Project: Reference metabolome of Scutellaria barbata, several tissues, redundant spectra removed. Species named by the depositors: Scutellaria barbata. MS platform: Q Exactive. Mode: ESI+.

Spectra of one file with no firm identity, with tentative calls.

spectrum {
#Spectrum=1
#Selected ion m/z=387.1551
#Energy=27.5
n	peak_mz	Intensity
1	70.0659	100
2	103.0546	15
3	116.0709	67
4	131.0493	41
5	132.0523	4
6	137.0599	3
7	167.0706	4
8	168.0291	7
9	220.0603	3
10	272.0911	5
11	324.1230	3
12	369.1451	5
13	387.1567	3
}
Ion C20H23N2O6+, likely [M+H]+ of C20H22N2O6; structure open.
Peaks: 387.1567: precursor; 369.1451: C20H21N2O5+ (loss of H2O); 272.0911: C15H14NO4+ (loss of C5H9NO2); 168.0291: C7H6NO4+; 131.0493: C9H7O+; 116.0709: C5H10NO2+; 103.0546: C8H7+; 70.0659: C4H8N+

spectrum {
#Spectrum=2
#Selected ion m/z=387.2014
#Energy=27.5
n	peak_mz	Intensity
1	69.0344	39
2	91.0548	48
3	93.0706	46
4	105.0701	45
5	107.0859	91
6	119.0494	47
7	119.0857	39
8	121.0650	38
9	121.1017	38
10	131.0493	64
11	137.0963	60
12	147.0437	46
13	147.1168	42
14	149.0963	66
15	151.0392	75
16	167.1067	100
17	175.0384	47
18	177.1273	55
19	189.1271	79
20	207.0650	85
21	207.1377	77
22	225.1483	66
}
Losses from the precursor: C6H10O5 to 225.1483, C6H12O6 to 207.1377. Low-mass fragments fit 149.0963 C10H13O+, 147.1168 C11H15+, 137.0963 C9H13O+, 121.1017 C9H13+, 121.0650 C8H9O+, 119.0857 C9H11+, 107.0859 C8H11+, 105.0701 C8H9+, 93.0706 C7H9+, 91.0548 C7H7+. Commonly read as 91.0548 (benzyl or tropylium), though other structures fit.

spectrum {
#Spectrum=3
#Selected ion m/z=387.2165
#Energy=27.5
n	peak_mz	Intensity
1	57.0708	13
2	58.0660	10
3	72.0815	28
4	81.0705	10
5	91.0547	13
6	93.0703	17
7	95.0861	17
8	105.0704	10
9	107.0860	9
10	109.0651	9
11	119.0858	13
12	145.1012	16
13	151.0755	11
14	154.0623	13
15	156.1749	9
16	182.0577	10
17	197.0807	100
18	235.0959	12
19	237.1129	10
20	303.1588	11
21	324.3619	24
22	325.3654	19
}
Ion C23H31O5+, likely [M+H]+ of C23H30O5; structure open.
Peaks: 303.1588: C18H23O4+ (loss of C5H8O); 237.1129: C13H17O4+ (loss of C10H14O); 235.0959: C13H15O4+ (loss of C10H16O); 197.0807: C10H13O4+ (loss of C13H18O); 182.0577: C9H10O4+•; 154.0623: C8H10O3+•; 151.0755: C9H11O2+; 145.1012: C11H13+; 119.0858: C9H11+; 109.0651: C7H9O+; 107.0860: C8H11+; 105.0704: C8H9+; 95.0861: C7H11+; 93.0703: C7H9+; 91.0547: C7H7+; 81.0705: C6H9+; 57.0708: C4H9+

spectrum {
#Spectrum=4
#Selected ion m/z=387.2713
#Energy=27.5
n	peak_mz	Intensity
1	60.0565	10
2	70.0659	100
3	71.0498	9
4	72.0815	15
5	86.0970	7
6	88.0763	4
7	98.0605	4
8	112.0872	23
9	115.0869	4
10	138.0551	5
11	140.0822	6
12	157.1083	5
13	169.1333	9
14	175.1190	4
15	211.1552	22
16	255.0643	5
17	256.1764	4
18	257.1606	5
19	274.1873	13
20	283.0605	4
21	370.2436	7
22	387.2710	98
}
Ion C17H35N6O4+, likely [M+H]+ of C17H34N6O4; structure open. Class: Polypeptides.
Peaks: 387.2710: precursor; 274.1873: C11H24N5O3+ (loss of C6H11NO); 257.1606: C11H21N4O3+ (loss of C6H14N2O); 256.1764: C11H22N5O2+ (loss of C6H13NO2); 211.1552: C10H19N4O+ (loss of C7H16N2O3); 175.1190: C6H15N4O2+; 169.1333: C9H17N2O+; 157.1083: C6H13N4O+; 140.0822: C6H10N3O+; 138.0551: C7H8NO2+; 115.0869: C5H11N2O+; 112.0872: C5H10N3+; 88.0763: C4H10NO+; 86.0970: C5H12N+; 72.0815: C4H10N+; 71.0498: C4H7O+; 70.0659: C4H8N+
Ranked candidates for C17H34N6O4 [M+H]+: Arg-Val-Ile, CCC(C)C(NC(=O)C(NC(=O)C(N)CCCN=C(N)N)C(C)C)C(=O)O, p=0.17; Arg-Val-Leu, CC(C)CC(NC(=O)C(NC(=O)C(N)CCCN=C(N)N)C(C)C)C(=O)O, p=0.09; not listed, p=0.74

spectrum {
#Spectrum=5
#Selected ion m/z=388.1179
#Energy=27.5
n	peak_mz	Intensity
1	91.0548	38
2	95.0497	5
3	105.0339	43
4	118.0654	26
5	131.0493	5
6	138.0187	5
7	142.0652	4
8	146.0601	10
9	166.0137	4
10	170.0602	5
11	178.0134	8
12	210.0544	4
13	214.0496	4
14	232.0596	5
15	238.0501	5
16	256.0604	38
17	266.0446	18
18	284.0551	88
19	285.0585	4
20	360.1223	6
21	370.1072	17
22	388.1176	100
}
Ion formula probably C23H18NO5+.
Peaks: 388.1176: precursor; 370.1072: C23H16NO4+ (loss of H2O); 360.1223: C22H18NO4+ (loss of CO); 284.0551: C15H10NO5+ (loss of C8H8); 266.0446: C15H8NO4+ (loss of C8H10O); 256.0604: C14H10NO4+ (loss of C9H8O); 238.0501: C14H8NO3+ (loss of C9H10O2); 210.0544: C13H8NO2+ (loss of C10H10O3); 170.0602: C11H8NO+; 166.0137: C7H4NO4+; 146.0601: C9H8NO+; 142.0652: C10H8N+; 138.0187: C6H4NO3+; 131.0493: C9H7O+; 118.0654: C8H8N+; 105.0339: C7H5O+; 95.0497: C6H7O+; 91.0548: C7H7+

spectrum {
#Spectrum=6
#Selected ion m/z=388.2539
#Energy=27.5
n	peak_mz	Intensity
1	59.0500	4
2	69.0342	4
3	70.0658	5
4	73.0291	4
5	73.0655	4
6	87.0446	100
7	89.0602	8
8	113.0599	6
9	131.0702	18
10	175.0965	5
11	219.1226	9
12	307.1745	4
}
[M+NH4]+ of C16H34O9; best candidate, uncertain: Octaethylene glycol, OCCOCCOCCOCCOCCOCCOCCOCCO. Class: Organooxygen compounds.
Peaks: 175.0965: C8H15O4+; 131.0702: C6H11O3+; 113.0599: C6H9O2+; 89.0602: C4H9O2+; 87.0446: C4H7O2+; 73.0655: C4H9O+; 59.0500: C3H7O+
Ranked candidates for C16H34O9 [M+NH4]+: Octaethylene glycol, OCCOCCOCCOCCOCCOCCOCCOCCO, p=0.65; not listed, p=0.35

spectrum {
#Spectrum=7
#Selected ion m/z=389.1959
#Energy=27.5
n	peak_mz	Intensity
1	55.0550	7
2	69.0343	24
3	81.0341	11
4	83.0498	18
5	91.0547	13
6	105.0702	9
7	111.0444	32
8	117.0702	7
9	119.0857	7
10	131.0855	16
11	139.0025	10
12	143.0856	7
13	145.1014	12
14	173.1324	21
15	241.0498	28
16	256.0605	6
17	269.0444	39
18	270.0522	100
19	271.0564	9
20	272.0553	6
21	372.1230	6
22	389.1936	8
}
Ion formula probably C22H29O6+.

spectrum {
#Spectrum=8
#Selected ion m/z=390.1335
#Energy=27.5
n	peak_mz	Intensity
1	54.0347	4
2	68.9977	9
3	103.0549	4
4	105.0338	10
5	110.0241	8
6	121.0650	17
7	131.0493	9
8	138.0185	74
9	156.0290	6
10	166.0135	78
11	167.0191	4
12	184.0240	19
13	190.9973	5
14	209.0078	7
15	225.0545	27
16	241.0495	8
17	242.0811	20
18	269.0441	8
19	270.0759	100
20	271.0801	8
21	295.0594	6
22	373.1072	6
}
Ion C23H20NO5+, likely [M+H]+ of C23H19NO5; structure open.
Peaks: 373.1072: C23H17O5+ (loss of NH3); 295.0594: C17H11O5+ (loss of C6H9N); 270.0759: C15H12NO4+ (loss of C8H8O); 269.0441: C15H9O5+ (loss of C8H11N); 242.0811: C14H12NO3+ (loss of C9H8O2); 241.0495: C14H9O4+ (loss of C9H11NO); 225.0545: C14H9O3+ (loss of C9H11NO2); 184.0240: C7H6NO5+; 166.0135: C7H4NO4+; 156.0290: C6H6NO4+; 138.0185: C6H4NO3+; 131.0493: C9H7O+; 121.0650: C8H9O+; 110.0241: C5H4NO2+; 105.0338: C7H5O+; 68.9977: C3HO2+

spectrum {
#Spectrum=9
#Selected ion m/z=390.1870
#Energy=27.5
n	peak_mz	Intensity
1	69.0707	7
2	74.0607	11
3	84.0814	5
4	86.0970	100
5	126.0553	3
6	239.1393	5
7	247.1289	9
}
Formula candidates: C16H28N3O8+ (score 0.72, explains 77%). Assuming C16H28N3O8+: fragment formulas: 247.1289 C10H19N2O5+, 239.1393 C12H19N2O3+, 86.0970 C5H12N+, 84.0814 C5H10N+, 74.0607 C3H8NO+, 69.0707 C5H9+.

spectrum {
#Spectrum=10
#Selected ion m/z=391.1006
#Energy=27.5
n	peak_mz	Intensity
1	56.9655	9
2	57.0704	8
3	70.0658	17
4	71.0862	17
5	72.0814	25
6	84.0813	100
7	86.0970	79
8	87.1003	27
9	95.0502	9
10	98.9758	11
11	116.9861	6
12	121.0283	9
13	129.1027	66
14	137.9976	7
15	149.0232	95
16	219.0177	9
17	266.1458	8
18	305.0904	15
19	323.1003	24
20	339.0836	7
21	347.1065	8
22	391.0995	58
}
Low-mass fragments fit 129.1027 C6H13N2O+, 86.0970 C5H12N+, 84.0813 C5H10N+, 72.0814 C4H10N+, 70.0658 C4H8N+, 57.0704 C4H9+. Commonly read as 86.0970 (leucine or isoleucine immonium), 84.0813 (lysine or pipecolate immonium), 70.0658 (proline immonium), though other structures fit.

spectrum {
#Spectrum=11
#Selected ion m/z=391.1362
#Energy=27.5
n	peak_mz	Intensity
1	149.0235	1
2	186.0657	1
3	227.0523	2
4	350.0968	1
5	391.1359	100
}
Ion C18H24NaO8+, likely [M+Na]+ of C18H24O8; structure open.
Peaks: 391.1359: precursor; 350.0968: C15H19NaO8+•; 227.0523: C8H12NaO6+ (loss of C10H12O2); 186.0657: C10H11NaO2+•; 149.0235: C8H5O3+

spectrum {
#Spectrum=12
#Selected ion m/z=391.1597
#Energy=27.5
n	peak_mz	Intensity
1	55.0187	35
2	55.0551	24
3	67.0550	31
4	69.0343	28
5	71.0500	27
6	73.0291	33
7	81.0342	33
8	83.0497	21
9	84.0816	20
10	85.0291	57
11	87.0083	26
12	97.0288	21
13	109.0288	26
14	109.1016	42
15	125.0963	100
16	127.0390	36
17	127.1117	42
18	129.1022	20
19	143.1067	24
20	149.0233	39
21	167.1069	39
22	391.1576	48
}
Losses from the precursor: C12H20O10 to 67.0550. Low-mass fragments fit 143.1067 C8H15O2+, 129.1022 C6H13N2O+, 127.1117 C8H15O+, 127.0390 C6H7O3+, 125.0963 C8H13O+, 109.1016 C8H13+, 109.0288 C6H5O2+, 97.0288 C5H5O2+, 87.0083 C3H3O3+, 85.0291 C4H5O2+, 83.0497 C5H7O+, 81.0342 C5H5O+.

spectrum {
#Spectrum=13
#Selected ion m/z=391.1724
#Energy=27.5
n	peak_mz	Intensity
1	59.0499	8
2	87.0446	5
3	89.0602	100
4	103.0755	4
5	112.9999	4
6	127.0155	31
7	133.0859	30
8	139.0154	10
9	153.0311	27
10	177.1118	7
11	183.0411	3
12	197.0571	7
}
Formula candidates: C19H28NaO7+ (score 0.47, explains 85%). Low-mass fragments fit 133.0859 C6H13O3+, 89.0602 C4H9O2+. Commonly read as 133.0859 (polyethylene glycol unit), 89.0602 (polyethylene glycol unit), though other structures fit.

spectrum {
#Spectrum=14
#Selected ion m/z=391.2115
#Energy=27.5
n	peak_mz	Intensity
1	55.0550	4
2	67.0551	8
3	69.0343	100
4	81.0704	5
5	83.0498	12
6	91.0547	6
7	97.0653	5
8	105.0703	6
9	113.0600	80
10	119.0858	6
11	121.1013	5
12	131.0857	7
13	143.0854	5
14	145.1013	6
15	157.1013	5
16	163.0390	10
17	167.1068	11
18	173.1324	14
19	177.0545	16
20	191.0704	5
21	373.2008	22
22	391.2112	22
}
Ion C22H31O6+, likely [M+H]+ of C22H30O6; structure open.
Peaks: 391.2112: precursor; 373.2008: C22H29O5+ (loss of H2O); 191.0704: C11H11O3+; 177.0545: C10H9O3+; 173.1324: C13H17+; 167.1068: C10H15O2+; 163.0390: C9H7O3+; 157.1013: C12H13+; 145.1013: C11H13+; 143.0854: C11H11+; 131.0857: C10H11+; 121.1013: C9H13+; 119.0858: C9H11+; 113.0600: C6H9O2+; 105.0703: C8H9+; 97.0653: C6H9O+; 91.0547: C7H7+; 83.0498: C5H7O+; 81.0704: C6H9+; 69.0343: C4H5O+; 67.0551: C5H7+; 55.0550: C4H7+

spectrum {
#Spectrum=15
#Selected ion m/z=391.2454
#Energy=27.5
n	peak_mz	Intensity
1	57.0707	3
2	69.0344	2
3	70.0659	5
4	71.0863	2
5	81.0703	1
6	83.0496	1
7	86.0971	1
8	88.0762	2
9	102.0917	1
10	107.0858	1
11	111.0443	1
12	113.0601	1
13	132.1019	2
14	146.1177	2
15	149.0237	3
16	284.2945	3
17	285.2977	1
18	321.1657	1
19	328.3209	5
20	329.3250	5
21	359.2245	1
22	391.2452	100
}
Low-mass fragments fit 146.1177 C7H16NO2+, 132.1019 C6H14NO2+, 113.0601 C6H9O2+, 111.0443 C6H7O2+, 107.0858 C8H11+, 102.0917 C5H12NO+, 88.0762 C4H10NO+, 86.0971 C5H12N+, 83.0496 C5H7O+, 81.0703 C6H9+. Commonly read as 86.0971 (leucine or isoleucine immonium), though other structures fit.
